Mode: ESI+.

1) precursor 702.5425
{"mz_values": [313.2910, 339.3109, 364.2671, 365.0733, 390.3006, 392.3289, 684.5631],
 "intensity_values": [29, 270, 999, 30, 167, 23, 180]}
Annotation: The ion is C39H77NO7P+. This scan alone may not settle the call. Elutes at 59.1 min.

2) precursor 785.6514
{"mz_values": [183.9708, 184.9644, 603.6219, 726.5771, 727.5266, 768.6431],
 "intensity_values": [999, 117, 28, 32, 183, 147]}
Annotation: Ion formula probably C45H90N2O6P+. This scan alone may not settle the call. Some main peaks are unassigned, so the spectrum may be mixed. Elutes at 59.1 min.

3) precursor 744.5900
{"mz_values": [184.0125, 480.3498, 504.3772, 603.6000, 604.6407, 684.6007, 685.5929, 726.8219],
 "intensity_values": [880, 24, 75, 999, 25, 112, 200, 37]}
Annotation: Ion formula probably C42H83NO7P+. This scan alone may not settle the call. Elutes at 59.2 min.
Fragment ions: m/z 685.5929 C41H82O5P+ (CHNO2 lost)

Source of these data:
Organism: Mus musculus
Mass spectrometer: LTQ Orbitrap Velos
Sample: time: 7 days; method: lipidomics LC-MS/MS positive mode, LTQ Orbitrap Velos; material: lung
Dataset: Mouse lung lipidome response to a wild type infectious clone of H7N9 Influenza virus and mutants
